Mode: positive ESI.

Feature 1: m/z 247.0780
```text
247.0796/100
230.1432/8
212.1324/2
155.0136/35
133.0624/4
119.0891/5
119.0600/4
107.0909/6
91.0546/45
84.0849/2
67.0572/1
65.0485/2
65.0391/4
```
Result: Likely 1-methyl-4-(4-methylphenyl)sulfonylbenzene, Cc1ccc(S(=O)(=O)c2ccc(C)cc2)cc1 (C14H14O2S, [M+H]+). Class: Benzene and substituted derivatives. Retention time: 39 s.
Fragment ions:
- 65.0391 = C5H5+ (C9H10O2S lost)
- 91.0546 = C7H7+ from *c1ccc(C)cc1
- 247.0796 = precursor
Possible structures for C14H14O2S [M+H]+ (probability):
- 1-methyl-4-(4-methylphenyl)sulfonylbenzene, Cc1ccc(S(=O)(=O)c2ccc(C)cc2)cc1 76%
- none of these 24%

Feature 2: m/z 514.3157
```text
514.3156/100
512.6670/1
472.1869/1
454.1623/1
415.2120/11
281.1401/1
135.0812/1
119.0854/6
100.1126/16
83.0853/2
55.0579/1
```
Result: Small ions: 119.0854 C9H11+, 100.1126 C6H14N+, 83.0853 C6H11+. Formula candidates: C30H44NO6+, score 0.45. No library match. Retention time: 40 s.

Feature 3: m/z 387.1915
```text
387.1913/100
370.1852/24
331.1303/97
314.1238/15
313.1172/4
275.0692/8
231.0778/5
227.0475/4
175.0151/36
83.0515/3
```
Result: Tentative composition C21H27N2O5+. A better scan would help confirm this. Retention time: 46 s.
Fragment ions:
- 231.0778 = C12H11N2O3+ (C9H16O2 lost)
- 313.1172 = C17H17N2O4+ (C4H10O lost)
- 331.1303 = C17H19N2O5+ (C4H8 lost)
- 387.1913 = precursor

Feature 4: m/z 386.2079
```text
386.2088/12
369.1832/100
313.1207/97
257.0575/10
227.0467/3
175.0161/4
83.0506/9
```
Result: Tentative composition C19H33NO5P+. Retention time: 52 s.
Fragment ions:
- 83.0506 = C5H7O+
- 175.0161 = C6H8O4P+
- 257.0575 = C11H14O5P+ (C8H19N lost)
- 313.1207 = C15H22O5P+ (C4H11N lost)
- 369.1832 = C19H30O5P+ (NH3 lost)
- 386.2088 = precursor

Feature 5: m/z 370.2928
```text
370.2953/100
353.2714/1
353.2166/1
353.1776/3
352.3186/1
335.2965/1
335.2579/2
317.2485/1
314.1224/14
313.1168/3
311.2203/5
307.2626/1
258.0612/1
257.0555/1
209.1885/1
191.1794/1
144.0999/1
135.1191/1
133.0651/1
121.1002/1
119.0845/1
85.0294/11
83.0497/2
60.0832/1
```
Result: Ion formula C21H40NO4+; adduct and structure open. Class: Fatty Acyls. Retention time: 54 s.
Fragment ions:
- 83.0497 = C5H7O+
- 85.0294 = C4H5O2+
- 133.0651 = C9H9O+
- 191.1794 = C14H23+ (C7H17NO4 lost)
- 307.2626 = C20H35O2+ (CH5NO2 lost)
- 311.2203 = C18H31O4+ (C3H9N lost)
- 317.2485 = C21H33O2+ (2 H2O + NH3 lost)
- 335.2579 = C21H35O3+ (H2O + NH3 lost)
- 353.2714 = C21H37O4+ (NH3 lost)
- 370.2953 = precursor

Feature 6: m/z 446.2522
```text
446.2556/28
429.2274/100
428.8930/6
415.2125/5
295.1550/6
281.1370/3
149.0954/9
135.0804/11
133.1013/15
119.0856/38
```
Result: Precursor loses NH3 to 429.2274. Formula candidates: C25H36NO6+, score 0.73; C23H37NNaO6+, score 0.18. Top candidate: [M+NH4]+ of C25H32O6. Assuming C25H36NO6+: main product ions: 429.2274 C25H33O6+, 415.2125 C24H31O6+, 295.1550 C16H23O5+, 149.0954 C10H13O+, 135.0804 C9H11O+, 133.1013 C10H13+, 119.0856 C9H11+. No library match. Retention time: 55 s.

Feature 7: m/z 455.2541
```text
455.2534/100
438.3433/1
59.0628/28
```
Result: Ion formula C26H35N2O5+; adduct and structure open. Another ion of the same compound would help confirm this. Retention time: 57 s.

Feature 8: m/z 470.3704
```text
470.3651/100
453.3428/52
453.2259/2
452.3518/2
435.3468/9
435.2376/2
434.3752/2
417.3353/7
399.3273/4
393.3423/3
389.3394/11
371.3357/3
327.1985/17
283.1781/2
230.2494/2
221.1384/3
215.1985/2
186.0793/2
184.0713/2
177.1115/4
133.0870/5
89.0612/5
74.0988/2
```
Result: Small ions: 133.0870 C6H13O3+, 89.0612 C4H9O2+. Formula: undetermined. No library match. Retention time: 58 s.

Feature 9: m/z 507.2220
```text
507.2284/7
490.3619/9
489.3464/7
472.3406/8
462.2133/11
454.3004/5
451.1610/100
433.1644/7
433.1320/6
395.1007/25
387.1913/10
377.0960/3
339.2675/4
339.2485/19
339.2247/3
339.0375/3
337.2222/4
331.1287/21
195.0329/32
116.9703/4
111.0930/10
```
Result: Precursor loses C4H8 to 451.1610. Small ions: 111.0930 C6H11N2+. Formula: undetermined. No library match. Retention time: 58 s.

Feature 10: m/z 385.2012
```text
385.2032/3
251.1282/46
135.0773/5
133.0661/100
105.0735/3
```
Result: C23H29O5+; most likely C23H28O5 as [M+H]+. No structure assigned. Retention time: 59 s.
Fragment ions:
- 133.0661 = C9H9O+
- 251.1282 = C14H19O4+ (C9H10O lost)
- 385.2032 = precursor

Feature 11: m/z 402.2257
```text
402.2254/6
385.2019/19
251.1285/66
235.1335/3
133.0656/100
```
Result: Tentative composition C23H32NO5+. Retention time: 59 s.
Fragment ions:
- 133.0656 = C9H9O+
- 251.1285 = C14H19O4+ (C9H13NO lost)
- 385.2019 = C23H29O5+ (NH3 lost)
- 402.2254 = precursor

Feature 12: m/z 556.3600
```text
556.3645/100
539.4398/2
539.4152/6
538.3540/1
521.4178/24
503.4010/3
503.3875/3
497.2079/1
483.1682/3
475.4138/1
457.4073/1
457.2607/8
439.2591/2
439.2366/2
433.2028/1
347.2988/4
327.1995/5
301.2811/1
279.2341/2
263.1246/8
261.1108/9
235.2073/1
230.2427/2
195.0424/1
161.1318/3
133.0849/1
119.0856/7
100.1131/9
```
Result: Small ions: 119.0856 C9H11+, 100.1131 C6H14N+. Formula: undetermined. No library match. Retention time: 60 s.

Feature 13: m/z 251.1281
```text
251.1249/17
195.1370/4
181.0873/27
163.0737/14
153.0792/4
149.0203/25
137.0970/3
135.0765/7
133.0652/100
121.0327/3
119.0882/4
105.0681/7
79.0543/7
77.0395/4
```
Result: C14H19O4+; most likely C14H18O4 as [M+H]+. No structure assigned. Class: Benzene and substituted derivatives. A better scan would help confirm this. Retention time: 62 s.
Fragment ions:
- 77.0395 = C6H5+ (C8H14O4 lost)
- 79.0543 = C6H7+ (C8H12O4 lost)
- 133.0652 = C9H9O+ (C5H10O3 lost)
- 181.0873 = C10H13O3+ (C4H6O lost)

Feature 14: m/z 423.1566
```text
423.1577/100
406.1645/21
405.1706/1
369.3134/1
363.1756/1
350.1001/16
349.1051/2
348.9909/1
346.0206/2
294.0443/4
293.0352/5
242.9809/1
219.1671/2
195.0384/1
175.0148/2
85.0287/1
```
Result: Tentative composition C23H28KO5+. Another ion of the same compound would help confirm this. Retention time: 62 s.

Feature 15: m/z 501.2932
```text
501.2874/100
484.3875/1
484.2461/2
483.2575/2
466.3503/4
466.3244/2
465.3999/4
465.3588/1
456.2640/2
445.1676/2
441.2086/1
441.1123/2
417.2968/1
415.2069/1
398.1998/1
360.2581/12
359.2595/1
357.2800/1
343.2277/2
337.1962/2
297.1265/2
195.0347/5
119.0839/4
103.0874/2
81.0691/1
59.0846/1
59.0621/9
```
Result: Small ions: 103.0874 C4H11N2O+, 59.0846 C4H11+. Formula: undetermined. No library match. Retention time: 63 s.

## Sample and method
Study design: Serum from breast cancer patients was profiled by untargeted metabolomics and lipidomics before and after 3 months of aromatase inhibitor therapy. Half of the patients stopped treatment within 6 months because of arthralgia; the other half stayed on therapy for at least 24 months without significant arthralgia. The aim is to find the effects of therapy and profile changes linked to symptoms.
Run type: pooled QC
Method: positive mode
Study: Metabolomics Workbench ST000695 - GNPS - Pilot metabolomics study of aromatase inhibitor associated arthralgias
